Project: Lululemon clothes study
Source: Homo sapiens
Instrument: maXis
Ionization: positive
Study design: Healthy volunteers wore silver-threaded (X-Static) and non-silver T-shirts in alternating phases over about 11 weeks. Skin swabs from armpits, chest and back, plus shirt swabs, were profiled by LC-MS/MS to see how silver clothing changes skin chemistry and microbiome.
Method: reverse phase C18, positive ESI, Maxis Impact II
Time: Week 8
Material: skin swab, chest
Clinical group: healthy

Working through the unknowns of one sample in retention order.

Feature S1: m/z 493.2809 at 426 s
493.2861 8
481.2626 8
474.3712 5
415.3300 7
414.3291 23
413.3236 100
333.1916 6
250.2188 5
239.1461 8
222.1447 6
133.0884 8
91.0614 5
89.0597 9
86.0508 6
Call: Tentatively CCCCCCCCCCCCCCOCCOCCOCCOCCOS(=O)(=O)O or a related isomer (C22H46O8S, [M+Na]+). Class: Organic sulfuric acids and derivatives. This ion alone may not settle the call.
Fragment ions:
  493.2861 precursor
  413.3236 C22H46NaO5+ (SO3 lost)
  333.1916 C14H30NaO7+
  89.0597 C4H9O2+

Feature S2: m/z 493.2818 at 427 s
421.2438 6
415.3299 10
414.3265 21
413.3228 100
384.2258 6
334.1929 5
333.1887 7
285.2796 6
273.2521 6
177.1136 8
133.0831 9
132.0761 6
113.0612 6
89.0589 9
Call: Tentatively CCCCCCCCCCCCCCOCCOCCOCCOCCOS(=O)(=O)O or a related isomer (C22H46O8S, [M+Na]+). Class: Organic sulfuric acids and derivatives. This ion alone may not settle the call.
Fragment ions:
  413.3228 C22H46NaO5+ (SO3 lost)
  333.1887 C14H30NaO7+
  285.2796 C18H37O2+
  177.1136 C8H17O4+
  113.0612 C6H9O2+
  89.0589 C4H9O2+

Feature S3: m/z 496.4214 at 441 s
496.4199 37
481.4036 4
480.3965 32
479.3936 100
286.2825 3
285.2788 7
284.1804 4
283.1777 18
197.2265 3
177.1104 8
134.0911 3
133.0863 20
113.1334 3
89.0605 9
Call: Tentatively 3,6,9,12,15,18-Hexaoxadotriacontan-1-ol, CCCCCCCCCCCCCCOCCOCCOCCOCCOCCOCCO or a related isomer (C26H54O7, [M+NH4]+). Class: Organooxygen compounds.
Fragment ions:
  496.4199 precursor
  479.3936 C26H55O7+ (NH3 lost)
  283.1777 C12H27O7+
Ranked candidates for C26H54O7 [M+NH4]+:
  3,6,9,12,15,18-Hexaoxadotriacontan-1-ol, CCCCCCCCCCCCCCOCCOCCOCCOCCOCCOCCO: 65%
  other: 35%

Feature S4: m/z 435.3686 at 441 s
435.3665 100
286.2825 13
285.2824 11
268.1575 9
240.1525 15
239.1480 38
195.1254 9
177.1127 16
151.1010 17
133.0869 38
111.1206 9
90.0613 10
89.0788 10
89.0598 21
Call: Likely formula C24H50O6 ([M+H]+, ion C24H51O6+).

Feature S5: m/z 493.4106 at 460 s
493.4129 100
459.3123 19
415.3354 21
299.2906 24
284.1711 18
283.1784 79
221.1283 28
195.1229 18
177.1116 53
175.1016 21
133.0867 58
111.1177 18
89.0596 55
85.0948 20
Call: Ion formula C27H57O7+; adduct and structure open. This scan alone may not settle the call.

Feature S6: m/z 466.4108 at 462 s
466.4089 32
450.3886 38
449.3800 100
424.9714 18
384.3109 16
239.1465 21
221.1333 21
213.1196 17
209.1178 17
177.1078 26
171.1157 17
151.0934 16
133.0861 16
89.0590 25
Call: Tentative composition C25H56NO6+. This ion alone may not settle the call.

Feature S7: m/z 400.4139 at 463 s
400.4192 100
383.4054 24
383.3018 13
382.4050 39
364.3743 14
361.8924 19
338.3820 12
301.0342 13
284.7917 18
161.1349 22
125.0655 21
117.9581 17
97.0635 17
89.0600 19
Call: Tentative composition C25H54NO2+. This scan alone may not settle the call.

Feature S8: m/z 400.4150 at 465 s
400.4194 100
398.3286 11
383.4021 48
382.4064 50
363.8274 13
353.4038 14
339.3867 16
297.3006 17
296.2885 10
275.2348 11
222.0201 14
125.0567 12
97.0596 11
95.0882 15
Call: Tentative composition C25H54NO2+. This scan alone may not settle the call.

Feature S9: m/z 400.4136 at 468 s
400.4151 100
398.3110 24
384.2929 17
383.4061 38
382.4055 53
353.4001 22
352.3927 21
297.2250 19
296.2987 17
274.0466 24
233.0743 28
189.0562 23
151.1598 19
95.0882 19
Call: Tentative composition C25H54NO2+. This scan alone may not settle the call.

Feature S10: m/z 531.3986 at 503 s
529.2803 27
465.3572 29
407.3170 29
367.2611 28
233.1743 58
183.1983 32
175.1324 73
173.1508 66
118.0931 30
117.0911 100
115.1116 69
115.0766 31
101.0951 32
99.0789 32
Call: Unassigned.

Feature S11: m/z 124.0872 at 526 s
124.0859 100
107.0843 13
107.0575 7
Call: Ion formula C6H10N3+; adduct and structure open. This scan alone may not settle the call.

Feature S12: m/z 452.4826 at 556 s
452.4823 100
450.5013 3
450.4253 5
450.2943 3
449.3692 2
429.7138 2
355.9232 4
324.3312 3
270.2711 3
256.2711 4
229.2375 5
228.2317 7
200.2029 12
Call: Ranked ion formulas (unconfirmed): C30H62NO+ 0.26.

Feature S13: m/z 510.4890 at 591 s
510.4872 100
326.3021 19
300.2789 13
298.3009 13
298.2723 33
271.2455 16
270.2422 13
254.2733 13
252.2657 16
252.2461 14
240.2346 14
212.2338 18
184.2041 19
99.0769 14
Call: Ranked ion formulas (unconfirmed): C32H64NO3+ 0.49.

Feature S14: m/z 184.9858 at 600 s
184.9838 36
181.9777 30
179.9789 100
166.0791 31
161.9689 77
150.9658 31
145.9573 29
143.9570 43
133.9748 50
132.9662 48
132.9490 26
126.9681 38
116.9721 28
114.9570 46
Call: Likely inorganic or metal-containing ion. This scan alone may not settle the call.
